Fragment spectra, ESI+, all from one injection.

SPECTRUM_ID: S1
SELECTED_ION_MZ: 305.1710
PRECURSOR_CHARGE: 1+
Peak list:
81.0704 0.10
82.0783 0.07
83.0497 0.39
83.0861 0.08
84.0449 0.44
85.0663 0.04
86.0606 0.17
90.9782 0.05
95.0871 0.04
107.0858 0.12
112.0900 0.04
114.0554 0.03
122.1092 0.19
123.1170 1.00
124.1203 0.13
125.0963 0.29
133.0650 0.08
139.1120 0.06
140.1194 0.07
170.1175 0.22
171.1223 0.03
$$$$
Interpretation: Fragments with one fitting formula: 139.1120 C9H15O+, 125.0963 C8H13O+, 123.1170 C9H15+, 107.0858 C8H11+, 86.0606 C4H8NO+, 84.0449 C4H6NO+, 83.0861 C6H11+, 83.0497 C5H7O+, 81.0704 C6H9+. Often a marker: 84.0449 (glutamate or glutamine fragment); isomers are possible. Tentative formulas, best first: C13H25N2O6+ (score 0.35, explains 82%). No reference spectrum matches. Retention 253 s.

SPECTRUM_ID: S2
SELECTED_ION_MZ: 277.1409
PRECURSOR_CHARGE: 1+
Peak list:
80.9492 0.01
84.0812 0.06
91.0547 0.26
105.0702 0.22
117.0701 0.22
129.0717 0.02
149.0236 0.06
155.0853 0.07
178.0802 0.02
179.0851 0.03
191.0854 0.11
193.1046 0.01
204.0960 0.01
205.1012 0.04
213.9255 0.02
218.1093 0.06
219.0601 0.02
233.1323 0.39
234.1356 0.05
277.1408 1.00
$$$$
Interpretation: Fragments with one fitting formula: 105.0702 C8H9+, 91.0547 C7H7+, 84.0812 C5H10N+. Often a marker: 91.0547 (benzyl or tropylium), 84.0812 (lysine or pipecolate immonium); isomers are possible. No confident formula. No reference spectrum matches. Retention 253 s.

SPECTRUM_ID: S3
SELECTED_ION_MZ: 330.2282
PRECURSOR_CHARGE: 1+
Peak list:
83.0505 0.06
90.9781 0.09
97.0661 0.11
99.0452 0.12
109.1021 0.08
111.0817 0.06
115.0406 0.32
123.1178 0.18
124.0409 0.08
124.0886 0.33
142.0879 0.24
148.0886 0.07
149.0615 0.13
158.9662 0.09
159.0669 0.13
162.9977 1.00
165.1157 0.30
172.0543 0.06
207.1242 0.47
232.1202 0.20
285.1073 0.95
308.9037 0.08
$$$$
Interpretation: Tentative composition C17H32NO5+. This scan alone may not settle the call. Some main peaks are unassigned, so the spectrum may be mixed. Retention 254 s.

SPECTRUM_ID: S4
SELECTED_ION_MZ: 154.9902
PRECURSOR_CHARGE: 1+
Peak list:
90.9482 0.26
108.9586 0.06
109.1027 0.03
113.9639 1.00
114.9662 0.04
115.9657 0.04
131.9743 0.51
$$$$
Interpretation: Likely inorganic or metal-containing ion. Retention 254 s.

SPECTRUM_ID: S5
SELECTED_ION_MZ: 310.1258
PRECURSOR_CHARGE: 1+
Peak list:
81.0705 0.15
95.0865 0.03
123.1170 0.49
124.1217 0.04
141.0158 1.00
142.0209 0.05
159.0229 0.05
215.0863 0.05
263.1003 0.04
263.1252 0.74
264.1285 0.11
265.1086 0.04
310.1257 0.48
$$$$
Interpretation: Tentative composition C13H21NNaO6+. Retention 254 s.
Peaks:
- 81.0705: C6H9+
- 123.1170: C9H15+ loss of C4H6NNaO6
- 141.0158: C4H6NaO4+ loss of C9H15NO2
- 310.1257: C13H21NNaO6+ (precursor)

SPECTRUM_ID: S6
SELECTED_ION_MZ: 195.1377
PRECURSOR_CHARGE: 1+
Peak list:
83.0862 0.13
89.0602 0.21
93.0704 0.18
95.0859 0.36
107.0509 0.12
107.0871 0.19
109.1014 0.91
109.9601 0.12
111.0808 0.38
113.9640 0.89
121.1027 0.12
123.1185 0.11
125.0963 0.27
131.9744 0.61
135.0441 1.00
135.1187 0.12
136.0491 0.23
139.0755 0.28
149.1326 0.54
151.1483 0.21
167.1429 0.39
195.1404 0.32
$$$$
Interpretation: Ion C12H19O2+, likely [M+H]+ of C12H18O2; structure open. Retention 255 s.
Peaks:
- 83.0862: C6H11+ loss of C6H8O2
- 93.0704: C7H9+ loss of C5H10O2
- 95.0859: C7H11+ loss of C5H8O2
- 109.1014: C8H13+ loss of C4H6O2
- 111.0808: C7H11O+ loss of C5H8O
- 125.0963: C8H13O+ loss of C4H6O
- 139.0755: C8H11O2+ loss of C4H8
- 149.1326: C11H17+ loss of CH2O2
- 151.1483: C11H19+ loss of CO2
- 167.1429: C11H19O+ loss of CO
- 195.1404: C12H19O2+ (precursor)

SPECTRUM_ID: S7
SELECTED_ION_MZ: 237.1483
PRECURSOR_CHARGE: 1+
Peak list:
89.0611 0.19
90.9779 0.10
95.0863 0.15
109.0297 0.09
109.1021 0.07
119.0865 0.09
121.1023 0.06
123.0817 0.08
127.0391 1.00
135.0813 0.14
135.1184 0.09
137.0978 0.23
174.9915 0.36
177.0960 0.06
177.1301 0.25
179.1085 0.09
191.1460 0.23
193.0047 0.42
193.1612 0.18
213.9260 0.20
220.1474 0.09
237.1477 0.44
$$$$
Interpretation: Ion C14H21O3+, likely [M+H]+ of C14H20O3; structure open. Retention 255 s.

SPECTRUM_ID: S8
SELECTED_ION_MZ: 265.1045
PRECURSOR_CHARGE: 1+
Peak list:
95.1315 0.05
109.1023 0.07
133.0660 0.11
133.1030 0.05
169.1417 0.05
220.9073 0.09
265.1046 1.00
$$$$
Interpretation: Tentative composition C12H18NaO5+. This scan alone may not settle the call. Retention 255 s.

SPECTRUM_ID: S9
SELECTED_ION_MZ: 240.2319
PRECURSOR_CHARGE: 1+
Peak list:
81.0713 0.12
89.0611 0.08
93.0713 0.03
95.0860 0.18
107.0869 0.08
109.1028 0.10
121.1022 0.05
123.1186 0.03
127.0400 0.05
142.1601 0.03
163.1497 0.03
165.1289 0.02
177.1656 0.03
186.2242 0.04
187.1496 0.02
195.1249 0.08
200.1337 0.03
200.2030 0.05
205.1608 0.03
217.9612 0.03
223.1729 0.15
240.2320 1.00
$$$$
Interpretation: The ion is C15H30NO+. This scan alone may not settle the call. Retention 257 s.

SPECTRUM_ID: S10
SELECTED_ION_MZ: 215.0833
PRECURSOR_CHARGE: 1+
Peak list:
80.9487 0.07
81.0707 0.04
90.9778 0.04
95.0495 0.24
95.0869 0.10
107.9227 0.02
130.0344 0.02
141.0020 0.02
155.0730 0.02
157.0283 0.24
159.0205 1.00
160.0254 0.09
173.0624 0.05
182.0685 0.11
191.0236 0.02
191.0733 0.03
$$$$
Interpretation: Losses from the precursor: C4H8 to 159.0205. Fragments with one fitting formula: 95.0495 C6H7O+. Tentative formulas, best first: C11H16ClO2+ (score 0.14, explains 36%). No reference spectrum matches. Retention 257 s.

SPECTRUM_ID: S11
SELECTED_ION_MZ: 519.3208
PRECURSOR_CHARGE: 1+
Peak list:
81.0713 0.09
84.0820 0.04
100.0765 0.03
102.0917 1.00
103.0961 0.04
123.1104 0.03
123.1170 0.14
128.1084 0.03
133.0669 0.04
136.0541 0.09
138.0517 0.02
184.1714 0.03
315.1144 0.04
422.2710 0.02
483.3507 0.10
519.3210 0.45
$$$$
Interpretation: Fragments with one fitting formula: 123.1170 C9H15+, 102.0917 C5H12NO+. No confident formula. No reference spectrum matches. Retention 259 s.

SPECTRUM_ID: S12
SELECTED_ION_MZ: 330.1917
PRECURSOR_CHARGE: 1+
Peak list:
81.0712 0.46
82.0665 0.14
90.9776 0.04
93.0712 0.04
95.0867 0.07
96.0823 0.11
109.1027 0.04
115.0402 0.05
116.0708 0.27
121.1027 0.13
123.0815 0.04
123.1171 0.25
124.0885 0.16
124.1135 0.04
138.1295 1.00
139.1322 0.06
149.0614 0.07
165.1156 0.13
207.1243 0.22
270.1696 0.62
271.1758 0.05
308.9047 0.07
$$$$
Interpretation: Tentative composition C16H28NO6+. This ion alone may not settle the call. Retention 259 s.

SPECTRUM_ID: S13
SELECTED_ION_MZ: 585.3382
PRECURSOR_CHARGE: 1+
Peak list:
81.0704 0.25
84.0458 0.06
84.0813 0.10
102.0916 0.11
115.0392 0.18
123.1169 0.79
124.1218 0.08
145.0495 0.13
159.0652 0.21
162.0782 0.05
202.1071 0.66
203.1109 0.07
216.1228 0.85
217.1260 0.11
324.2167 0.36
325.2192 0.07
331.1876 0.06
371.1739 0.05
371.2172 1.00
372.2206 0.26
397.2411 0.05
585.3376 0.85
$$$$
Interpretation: Tentative composition C29H49N2O10+. Retention 261 s.
Peaks:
- 81.0704: C6H9+
- 84.0813: C5H10N+
- 102.0916: C5H12NO+
- 115.0392: C5H7O3+
- 123.1169: C9H15+
- 145.0495: C6H9O4+
- 159.0652: C7H11O4+
- 202.1071: C9H16NO4+
- 216.1228: C10H18NO4+
- 324.2167: C18H30NO4+
- 331.1876: C15H27N2O6+
- 371.2172: C18H31N2O6+
- 585.3376: C29H49N2O10+ (precursor)

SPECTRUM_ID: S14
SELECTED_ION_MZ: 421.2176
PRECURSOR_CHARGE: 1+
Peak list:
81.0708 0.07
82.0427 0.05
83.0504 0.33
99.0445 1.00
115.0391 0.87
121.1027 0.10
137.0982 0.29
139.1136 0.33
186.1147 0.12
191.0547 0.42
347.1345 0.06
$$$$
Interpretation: Fragments with one fitting formula: 115.0391 C5H7O3+, 99.0445 C5H7O2+. No confident formula. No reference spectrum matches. Retention 261 s.

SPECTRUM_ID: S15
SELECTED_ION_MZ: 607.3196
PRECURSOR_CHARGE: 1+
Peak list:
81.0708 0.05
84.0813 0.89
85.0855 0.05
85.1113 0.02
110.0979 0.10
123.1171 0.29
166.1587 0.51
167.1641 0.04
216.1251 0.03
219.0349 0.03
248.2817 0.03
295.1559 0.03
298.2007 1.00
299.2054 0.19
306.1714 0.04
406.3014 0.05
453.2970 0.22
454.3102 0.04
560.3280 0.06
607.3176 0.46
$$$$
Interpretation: Fragments with one fitting formula: 123.1171 C9H15+, 84.0813 C5H10N+. Often a marker: 84.0813 (lysine or pipecolate immonium); isomers are possible. No confident formula. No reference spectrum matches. Retention 261 s.

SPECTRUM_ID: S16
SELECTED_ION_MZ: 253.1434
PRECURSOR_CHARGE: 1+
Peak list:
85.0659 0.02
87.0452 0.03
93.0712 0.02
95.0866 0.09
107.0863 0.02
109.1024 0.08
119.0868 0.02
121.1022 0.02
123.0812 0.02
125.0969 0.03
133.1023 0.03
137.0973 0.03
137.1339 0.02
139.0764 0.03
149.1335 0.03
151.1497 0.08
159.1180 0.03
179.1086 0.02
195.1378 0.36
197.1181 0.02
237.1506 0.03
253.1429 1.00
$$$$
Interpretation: Ion C14H21O4+, likely [M+H]+ of C14H20O4; structure open. This scan alone may not settle the call. Retention 261 s.
Possible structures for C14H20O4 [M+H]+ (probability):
- ethyl 7-(3,5-dioxocyclopenten-1-yl)heptanoate, CCOC(=O)CCCCCCC1=CC(=O)CC1=O: 7%
- CCOC(=O)CCCCCCC1C(=O)C=CC1=O (in silico): 7%
- none of these: 86%
Peaks:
- 85.0659: C5H9O+ loss of C9H12O3
- 87.0452: C4H7O2+ loss of C10H14O2
- 95.0866: C7H11+ loss of C7H10O4
- 107.0863: C8H11+ loss of C6H10O4
- 109.1024: C8H13+ loss of C6H8O4
- 121.1022: C9H13+ loss of C5H8O4
- 123.0812: C8H11O+ loss of C6H10O3
- 125.0969: C8H13O+ loss of C6H8O3
- 133.1023: C10H13+ loss of C4H8O4
- 137.0973: C9H13O+ loss of C5H8O3
- 139.0764: C8H11O2+ loss of C6H10O2
- 149.1335: C11H17+ loss of C3H4O4
- 159.1180: C12H15+ loss of C2H6O4
- 195.1378: C12H19O2+ loss of C2H2O2
- 197.1181: C11H17O3+ loss of C3H4O
- 253.1429: C14H21O4+ (precursor)

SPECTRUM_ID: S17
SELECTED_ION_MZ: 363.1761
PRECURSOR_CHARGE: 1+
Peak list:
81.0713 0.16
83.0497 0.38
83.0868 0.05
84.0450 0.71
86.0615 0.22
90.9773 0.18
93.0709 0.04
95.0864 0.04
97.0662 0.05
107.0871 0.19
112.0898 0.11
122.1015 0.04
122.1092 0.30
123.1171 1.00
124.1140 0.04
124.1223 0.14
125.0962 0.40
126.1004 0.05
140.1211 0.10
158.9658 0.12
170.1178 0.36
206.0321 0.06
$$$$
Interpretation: Fragments with one fitting formula: 170.1178 C9H16NO2+, 125.0962 C8H13O+, 123.1171 C9H15+, 84.0450 C4H6NO+, 83.0497 C5H7O+. Often a marker: 84.0450 (glutamate or glutamine fragment); isomers are possible. Tentative formulas, best first: C15H27N2O8+ (score 0.23, explains 49%). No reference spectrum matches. Retention 263 s.

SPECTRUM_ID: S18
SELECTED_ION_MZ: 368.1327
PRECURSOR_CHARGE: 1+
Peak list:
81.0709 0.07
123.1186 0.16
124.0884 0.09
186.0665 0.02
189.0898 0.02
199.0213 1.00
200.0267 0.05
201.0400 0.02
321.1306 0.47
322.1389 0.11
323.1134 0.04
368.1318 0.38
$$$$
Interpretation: Tentative formulas, best first: C15H23NNaO8+ (score 0.12, explains 66%). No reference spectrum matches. Retention 263 s.

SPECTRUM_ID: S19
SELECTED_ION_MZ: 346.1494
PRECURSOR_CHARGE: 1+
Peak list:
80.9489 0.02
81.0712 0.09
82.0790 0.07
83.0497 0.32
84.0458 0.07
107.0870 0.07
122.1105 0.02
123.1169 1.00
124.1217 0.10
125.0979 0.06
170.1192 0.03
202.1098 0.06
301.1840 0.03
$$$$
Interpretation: Fragments with one fitting formula: 123.1169 C9H15+, 83.0497 C5H7O+. Tentative formulas, best first: C15H24NO8+ (score 0.17, explains 31%). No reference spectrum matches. Retention 263 s.

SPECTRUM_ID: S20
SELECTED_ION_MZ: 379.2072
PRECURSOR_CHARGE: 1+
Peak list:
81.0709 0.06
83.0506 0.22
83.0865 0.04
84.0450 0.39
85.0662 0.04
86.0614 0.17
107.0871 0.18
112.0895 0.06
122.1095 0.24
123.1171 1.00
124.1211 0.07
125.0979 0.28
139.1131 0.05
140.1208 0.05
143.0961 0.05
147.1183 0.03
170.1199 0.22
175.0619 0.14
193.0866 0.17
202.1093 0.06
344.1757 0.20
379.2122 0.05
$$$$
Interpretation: Fragments with one fitting formula: 123.1171 C9H15+, 84.0450 C4H6NO+. Often a marker: 84.0450 (glutamate or glutamine fragment); isomers are possible. No confident formula. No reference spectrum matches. Retention 264 s.

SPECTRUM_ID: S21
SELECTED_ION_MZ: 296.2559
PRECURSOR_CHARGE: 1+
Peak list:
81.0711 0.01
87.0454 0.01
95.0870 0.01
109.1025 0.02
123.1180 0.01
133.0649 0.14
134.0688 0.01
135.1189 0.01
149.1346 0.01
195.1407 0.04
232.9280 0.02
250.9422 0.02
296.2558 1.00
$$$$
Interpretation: The ion is C16H35NNaO2+. This ion alone may not settle the call. Retention 264 s.

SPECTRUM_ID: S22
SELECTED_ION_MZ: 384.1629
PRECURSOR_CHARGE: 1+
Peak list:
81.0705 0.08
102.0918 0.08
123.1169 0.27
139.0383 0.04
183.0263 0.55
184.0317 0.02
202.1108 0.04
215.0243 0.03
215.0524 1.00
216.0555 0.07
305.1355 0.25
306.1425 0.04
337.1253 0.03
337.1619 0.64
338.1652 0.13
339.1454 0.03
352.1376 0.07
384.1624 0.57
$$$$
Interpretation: Ion C16H27NNaO8+, likely [M+Na]+ of C16H27NO8; structure open. Retention 264 s.
Peaks:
- 81.0705: C6H9+
- 102.0918: C5H12NO+
- 123.1169: C9H15+
- 183.0263: C6H8NaO5+
- 215.0524: C7H12NaO6+ loss of C9H15NO2
- 305.1355: C15H22NaO5+ loss of CH5NO3
- 352.1376: C15H23NNaO7+ loss of CH4O
- 384.1624: C16H27NNaO8+ (precursor)

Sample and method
Listed for the study as a whole: Homo sapiens, environmental samples
Mass spectrometer: Orbitrap (Q-Exactive)
Preparation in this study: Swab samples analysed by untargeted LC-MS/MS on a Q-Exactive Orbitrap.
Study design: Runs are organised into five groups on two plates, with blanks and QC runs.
Material: swab
Repository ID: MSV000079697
